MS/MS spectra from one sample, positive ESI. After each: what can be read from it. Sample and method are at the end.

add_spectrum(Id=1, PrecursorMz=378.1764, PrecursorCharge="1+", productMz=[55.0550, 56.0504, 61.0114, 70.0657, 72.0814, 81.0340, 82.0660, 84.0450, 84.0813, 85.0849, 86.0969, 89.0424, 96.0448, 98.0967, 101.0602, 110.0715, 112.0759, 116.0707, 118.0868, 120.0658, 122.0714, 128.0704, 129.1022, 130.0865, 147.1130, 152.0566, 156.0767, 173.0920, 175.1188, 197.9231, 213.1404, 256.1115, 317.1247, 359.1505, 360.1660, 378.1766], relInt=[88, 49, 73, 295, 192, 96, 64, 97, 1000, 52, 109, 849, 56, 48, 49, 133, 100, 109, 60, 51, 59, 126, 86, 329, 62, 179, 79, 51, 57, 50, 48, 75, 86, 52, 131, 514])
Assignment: Mass differences fit H2O to 360.1660. Small ions: 173.0920 C7H13N2O3+, 156.0767 C6H10N3O2+, 147.1130 C6H15N2O2+, 130.0865 C6H12NO2+, 129.1022 C6H13N2O+, 122.0714 C6H8N3+, 120.0658 C4H10NO3+, 118.0868 C5H12NO2+, 116.0707 C5H10NO2+, 112.0759 C6H10NO+, 110.0715 C5H8N3+, 96.0448 C5H6NO+, 86.0969 C5H12N+, 84.0813 C5H10N+, 84.0450 C4H6NO+, 81.0340 C5H5O+, 72.0814 C4H10N+, 70.0657 C4H8N+, 55.0550 C4H7+. Often a marker: 84.0813 (lysine or pipecolate immonium), 70.0657 (proline immonium); isomers are possible. Formula candidates: C17H32NO4S2+ (score 0.10, explains 85%). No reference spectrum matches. It comes off at 21 s.

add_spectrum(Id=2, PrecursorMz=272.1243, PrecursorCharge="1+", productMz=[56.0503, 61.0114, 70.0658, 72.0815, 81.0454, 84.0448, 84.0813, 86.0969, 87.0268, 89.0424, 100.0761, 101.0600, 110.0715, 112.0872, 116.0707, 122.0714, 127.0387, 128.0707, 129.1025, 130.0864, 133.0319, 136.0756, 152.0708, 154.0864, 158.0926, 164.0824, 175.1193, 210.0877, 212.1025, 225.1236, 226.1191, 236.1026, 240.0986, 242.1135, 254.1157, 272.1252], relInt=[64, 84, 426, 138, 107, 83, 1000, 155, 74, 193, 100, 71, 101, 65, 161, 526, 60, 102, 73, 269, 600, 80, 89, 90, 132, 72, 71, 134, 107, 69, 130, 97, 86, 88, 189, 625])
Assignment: Likely formula C11H17N3O5 ([M+H]+, ion C11H18N3O5+). It comes off at 27 s.
Peak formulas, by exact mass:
272.1252 C11H18N3O5+ (precursor)
242.1135 C10H16N3O4+ loss of CH2O
240.0986 C10H14N3O4+ loss of CH4O
236.1026 C11H14N3O3+ loss of 2 H2O
226.1191 C10H16N3O3+ loss of CH2O2
212.1025 C9H14N3O3+ loss of C2H4O2
210.0877 C9H12N3O3+ loss of C2H6O2
164.0824 C8H10N3O+ loss of C3H8O4
158.0926 C6H12N3O2+ loss of C5H6O3
154.0864 C8H12NO2+ loss of C3H6N2O3
152.0708 C8H10NO2+ loss of C3H8N2O3
136.0756 C8H10NO+ loss of C3H8N2O4
130.0864 C6H12NO2+ loss of C5H6N2O3
129.1025 C6H13N2O+ loss of C5H5NO4
128.0707 C6H10NO2+ loss of C5H8N2O3
127.0387 C6H7O3+ loss of C5H11N3O2
122.0714 C6H8N3+ loss of C5H10O5
116.0707 C5H10NO2+ loss of C6H8N2O3
112.0872 C5H10N3+ loss of C6H8O5
110.0715 C5H8N3+ loss of C6H10O5
101.0600 C5H9O2+ loss of C6H9N3O3
100.0761 C5H10NO+ loss of C6H8N2O4
86.0969 C5H12N+ loss of C6H6N2O5
84.0813 C5H10N+ loss of C6H8N2O5
84.0448 C4H6NO+ loss of C7H12N2O4
81.0454 C4H5N2+ loss of C7H13NO5
72.0815 C4H10N+
70.0658 C4H8N+
56.0503 C3H6N+

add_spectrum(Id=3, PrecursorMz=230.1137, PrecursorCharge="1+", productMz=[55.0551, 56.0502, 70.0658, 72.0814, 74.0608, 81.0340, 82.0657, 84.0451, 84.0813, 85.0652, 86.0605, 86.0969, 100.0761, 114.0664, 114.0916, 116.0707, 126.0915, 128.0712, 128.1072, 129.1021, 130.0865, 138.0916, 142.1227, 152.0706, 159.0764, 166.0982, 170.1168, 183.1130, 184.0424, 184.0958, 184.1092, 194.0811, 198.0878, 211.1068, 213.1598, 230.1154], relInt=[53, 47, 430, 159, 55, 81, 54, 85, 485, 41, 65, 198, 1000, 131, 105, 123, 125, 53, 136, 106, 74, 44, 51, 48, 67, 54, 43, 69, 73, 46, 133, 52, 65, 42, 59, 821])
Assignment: Mass differences fit CH2O2 to 184.1092. Formula candidates: C9H16N3O4+ (score 0.79, explains 92%). Top candidate: [M+H]+ of C9H15N3O4. Assuming C9H16N3O4+: fragment formulas: 198.0878 C8H12N3O3+, 184.1092 C8H14N3O2+, 166.0982 C8H12N3O+, 159.0764 C6H11N2O3+, 152.0706 C8H10NO2+, 142.1227 C8H16NO+, 138.0916 C8H12NO+, 130.0865 C6H12NO2+, 129.1021 C6H13N2O+, 128.1072 C7H14NO+, 128.0712 C6H10NO2+, 126.0915 C7H12NO+, 116.0707 C5H10NO2+, 114.0916 C6H12NO+, 114.0664 C4H8N3O+, 100.0761 C5H10NO+, 86.0969 C5H12N+, 86.0605 C4H8NO+, 85.0652 C5H9O+, 84.0813 C5H10N+, 84.0451 C4H6NO+, 82.0657 C5H8N+, 81.0340 C5H5O+, 74.0608 C3H8NO+, 72.0814 C4H10N+, 70.0658 C4H8N+, 56.0502 C3H6N+, 55.0551 C4H7+. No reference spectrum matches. It comes off at 29 s.

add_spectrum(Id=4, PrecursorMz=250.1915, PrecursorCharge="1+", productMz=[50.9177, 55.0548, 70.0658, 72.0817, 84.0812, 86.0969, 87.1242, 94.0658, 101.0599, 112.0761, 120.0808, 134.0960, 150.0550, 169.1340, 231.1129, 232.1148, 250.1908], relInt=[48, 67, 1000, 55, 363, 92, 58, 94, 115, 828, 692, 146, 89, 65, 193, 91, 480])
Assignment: Likely formula C14H23N3O ([M+H]+, ion C14H24N3O+). It comes off at 48 s.
Peak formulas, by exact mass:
250.1908 C14H24N3O+ (precursor)
169.1340 C9H17N2O+ loss of C5H7N
134.0960 C9H12N+ loss of C5H12N2O
120.0808 C8H10N+ loss of C6H14N2O
112.0761 C6H10NO+ loss of C8H14N2
94.0658 C6H8N+ loss of C8H16N2O
86.0969 C5H12N+ loss of C9H12N2O
84.0812 C5H10N+ loss of C9H14N2O
72.0817 C4H10N+ loss of C10H14N2O
70.0658 C4H8N+ loss of C10H16N2O
55.0548 C4H7+ loss of C10H17N3O

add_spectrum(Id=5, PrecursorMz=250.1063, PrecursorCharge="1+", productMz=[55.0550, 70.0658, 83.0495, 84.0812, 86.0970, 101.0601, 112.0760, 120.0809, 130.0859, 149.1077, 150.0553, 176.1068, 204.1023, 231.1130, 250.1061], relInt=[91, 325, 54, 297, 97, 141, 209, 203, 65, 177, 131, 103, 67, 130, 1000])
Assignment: Mass differences fit CH2O2 to 204.1023, C2H2O3 to 176.1068. Formula candidates: C13H16NO4+ (score 0.71, explains 79%). Top candidate: [M+H]+ of C13H15NO4. Assuming C13H16NO4+: main product ions: 204.1023 C12H14NO2+, 176.1068 C11H14NO+, 150.0553 C8H8NO2+, 130.0859 C6H12NO2+, 120.0809 C8H10N+, 112.0760 C6H10NO+, 101.0601 C5H9O2+, 86.0970 C5H12N+, 84.0812 C5H10N+, 83.0495 C5H7O+, 70.0658 C4H8N+, 55.0550 C4H7+. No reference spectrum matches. It comes off at 55 s.

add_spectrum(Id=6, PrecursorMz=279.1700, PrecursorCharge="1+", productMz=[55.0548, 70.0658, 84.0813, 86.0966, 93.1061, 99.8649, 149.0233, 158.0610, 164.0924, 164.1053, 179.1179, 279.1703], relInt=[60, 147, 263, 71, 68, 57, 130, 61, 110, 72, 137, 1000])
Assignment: Tentative composition C15H23N2O3+. It comes off at 58 s.
Peak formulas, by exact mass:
279.1703 C15H23N2O3+ (precursor)
179.1179 C10H15N2O+ loss of C5H8O2
149.0233 C8H5O3+ loss of C7H18N2
86.0966 C5H12N+ loss of C10H11NO3
84.0813 C5H10N+ loss of C10H13NO3
70.0658 C4H8N+
55.0548 C4H7+

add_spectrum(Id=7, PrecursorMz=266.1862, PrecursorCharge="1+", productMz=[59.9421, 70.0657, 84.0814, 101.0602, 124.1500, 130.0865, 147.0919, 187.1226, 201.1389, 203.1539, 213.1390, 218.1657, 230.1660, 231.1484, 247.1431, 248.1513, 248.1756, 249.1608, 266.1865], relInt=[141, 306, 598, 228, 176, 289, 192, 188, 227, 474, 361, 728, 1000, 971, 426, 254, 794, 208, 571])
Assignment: Mass differences fit NH3 to 249.1608, H2O to 248.1756, 2 H2O to 230.1660. Small ions: 147.0919 C9H11N2+, 130.0865 C6H12NO2+, 101.0602 C5H9O2+, 84.0814 C5H10N+, 70.0657 C4H8N+. Often a marker: 84.0814 (lysine or pipecolate immonium), 70.0657 (proline immonium); isomers are possible. Formula: undetermined. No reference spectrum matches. It comes off at 72 s.

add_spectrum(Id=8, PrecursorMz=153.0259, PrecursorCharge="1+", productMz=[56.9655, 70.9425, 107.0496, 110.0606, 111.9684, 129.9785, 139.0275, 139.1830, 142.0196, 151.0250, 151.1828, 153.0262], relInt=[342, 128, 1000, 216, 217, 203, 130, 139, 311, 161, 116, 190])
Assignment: Small ions: 107.0496 C7H7O+. Formula: undetermined. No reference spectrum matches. It comes off at 90 s.

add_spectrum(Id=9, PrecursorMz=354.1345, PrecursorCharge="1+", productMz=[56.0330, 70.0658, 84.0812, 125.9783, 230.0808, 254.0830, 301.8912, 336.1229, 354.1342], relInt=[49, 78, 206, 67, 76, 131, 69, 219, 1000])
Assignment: Tentative composition C20H20NO5+. It comes off at 107 s.
Peak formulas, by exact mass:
354.1342 C20H20NO5+ (precursor)
336.1229 C20H18NO4+ loss of H2O
230.0808 C13H12NO3+ loss of C7H8O2
84.0812 C5H10N+
70.0658 C4H8N+

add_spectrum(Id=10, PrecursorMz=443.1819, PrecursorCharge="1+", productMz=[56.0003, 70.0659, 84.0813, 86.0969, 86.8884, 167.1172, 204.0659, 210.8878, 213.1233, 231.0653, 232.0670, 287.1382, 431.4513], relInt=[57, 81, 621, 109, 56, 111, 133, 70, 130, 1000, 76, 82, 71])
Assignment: Small ions: 86.0969 C5H12N+, 84.0813 C5H10N+, 70.0659 C4H8N+. Often a marker: 84.0813 (lysine or pipecolate immonium); isomers are possible. Formula: undetermined. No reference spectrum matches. It comes off at 119 s.

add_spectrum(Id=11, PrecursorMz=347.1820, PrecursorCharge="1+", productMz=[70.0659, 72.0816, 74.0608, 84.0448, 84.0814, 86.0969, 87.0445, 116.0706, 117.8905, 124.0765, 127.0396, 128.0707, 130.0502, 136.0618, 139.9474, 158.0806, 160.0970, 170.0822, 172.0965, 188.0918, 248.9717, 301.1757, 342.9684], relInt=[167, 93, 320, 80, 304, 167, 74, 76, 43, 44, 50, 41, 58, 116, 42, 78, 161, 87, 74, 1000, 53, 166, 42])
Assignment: Small ions: 170.0822 C8H12NO3+, 160.0970 C7H14NO3+, 136.0618 C5H6N5+, 130.0502 C5H8NO3+, 116.0706 C5H10NO2+, 87.0445 C4H7O2+, 86.0969 C5H12N+, 84.0814 C5H10N+, 84.0448 C4H6NO+, 74.0608 C3H8NO+, 72.0816 C4H10N+, 70.0659 C4H8N+. Often a marker: 86.0969 (leucine or isoleucine immonium), 84.0814 (lysine or pipecolate immonium), 70.0659 (proline immonium); isomers are possible. Formula candidates: C15H27N2O7+ (score 0.44, explains 85%). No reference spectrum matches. It comes off at 125 s.

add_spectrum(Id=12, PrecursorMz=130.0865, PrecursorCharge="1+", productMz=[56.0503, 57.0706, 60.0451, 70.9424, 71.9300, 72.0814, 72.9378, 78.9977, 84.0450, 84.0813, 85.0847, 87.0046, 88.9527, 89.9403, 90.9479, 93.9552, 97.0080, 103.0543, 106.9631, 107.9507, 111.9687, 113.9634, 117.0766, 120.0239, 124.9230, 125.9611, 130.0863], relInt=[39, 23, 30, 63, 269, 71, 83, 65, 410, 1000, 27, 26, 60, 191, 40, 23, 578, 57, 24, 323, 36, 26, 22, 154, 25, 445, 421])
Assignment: Likely formula C6H11NO2 ([M+H]+, ion C6H12NO2+). It comes off at 127 s.

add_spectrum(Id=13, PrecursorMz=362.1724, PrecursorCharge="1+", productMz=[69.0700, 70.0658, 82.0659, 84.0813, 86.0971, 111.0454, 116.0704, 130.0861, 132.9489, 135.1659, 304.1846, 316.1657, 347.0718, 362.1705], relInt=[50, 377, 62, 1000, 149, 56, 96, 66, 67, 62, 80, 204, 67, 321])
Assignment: Small ions: 116.0704 C5H10NO2+, 86.0971 C5H12N+, 84.0813 C5H10N+, 82.0659 C5H8N+, 70.0658 C4H8N+. Often a marker: 84.0813 (lysine or pipecolate immonium), 70.0658 (proline immonium); isomers are possible. Formula: undetermined. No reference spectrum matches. It comes off at 128 s.

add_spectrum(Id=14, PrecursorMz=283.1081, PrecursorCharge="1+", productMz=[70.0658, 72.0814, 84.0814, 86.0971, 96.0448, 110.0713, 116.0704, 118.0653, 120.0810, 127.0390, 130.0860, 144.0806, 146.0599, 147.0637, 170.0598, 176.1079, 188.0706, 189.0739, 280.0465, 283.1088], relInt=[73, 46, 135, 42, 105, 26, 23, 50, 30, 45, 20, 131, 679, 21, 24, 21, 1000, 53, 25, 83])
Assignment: The ion is C16H15N2O3+. A better scan would help confirm this. It comes off at 131 s.
Candidates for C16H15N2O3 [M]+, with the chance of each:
O=C(O)C(Cc1c[nH]c2ccccc12)[n+]1cccc(O)c1 (in silico), p=0.18
none of these, p=0.82
Peak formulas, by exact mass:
283.1088 C16H15N2O3+ (precursor)
188.0706 C11H10NO2+ loss of C5H5NO
146.0599 C9H8NO+ loss of C7H7NO2
144.0806 C10H10N+ loss of C6H5NO3
127.0390 C6H7O3+ loss of C10H8N2
118.0653 C8H8N+ loss of C8H7NO3
96.0448 C5H6NO+ loss of C11H9NO2
70.0658 C4H8N+

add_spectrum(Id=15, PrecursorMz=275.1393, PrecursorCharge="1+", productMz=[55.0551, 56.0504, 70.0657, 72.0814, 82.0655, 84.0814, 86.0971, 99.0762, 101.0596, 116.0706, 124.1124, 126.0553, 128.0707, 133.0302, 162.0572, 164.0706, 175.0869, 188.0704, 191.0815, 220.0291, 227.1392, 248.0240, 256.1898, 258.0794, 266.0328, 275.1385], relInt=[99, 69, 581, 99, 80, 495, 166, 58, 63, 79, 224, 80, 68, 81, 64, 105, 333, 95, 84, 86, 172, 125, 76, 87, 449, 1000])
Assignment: Tentative composition C15H19N2O3+. A better scan would help confirm this. It comes off at 135 s.
Peak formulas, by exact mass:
275.1385 C15H19N2O3+ (precursor)
191.0815 C10H11N2O2+ loss of C5H8O
188.0704 C11H10NO2+ loss of C4H9NO
175.0869 C10H11N2O+ loss of C5H8O2
164.0706 C9H10NO2+ loss of C6H9NO
128.0707 C6H10NO2+ loss of C9H9NO
126.0553 C6H8NO2+ loss of C9H11NO
124.1124 C8H14N+ loss of C7H5NO3
116.0706 C5H10NO2+ loss of C10H9NO
101.0596 C5H9O2+ loss of C10H10N2O
86.0971 C5H12N+ loss of C10H7NO3
84.0814 C5H10N+ loss of C10H9NO3
82.0655 C5H8N+ loss of C10H11NO3
72.0814 C4H10N+
70.0657 C4H8N+
56.0504 C3H6N+
55.0551 C4H7+

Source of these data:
Organism: Rattus norvegicus
Instrument: Q Exactive
Latitude and longitude as deposited: 42.06 N, 87.67 W
Treatment: control diet
Method: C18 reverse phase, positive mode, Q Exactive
Time: time point 1
Extract: methanol-water methanol-water (1:1)
Strain: Sprague Dawley
Material: feces
Data set: ONR Primary - Stool and Plasma
MassIVE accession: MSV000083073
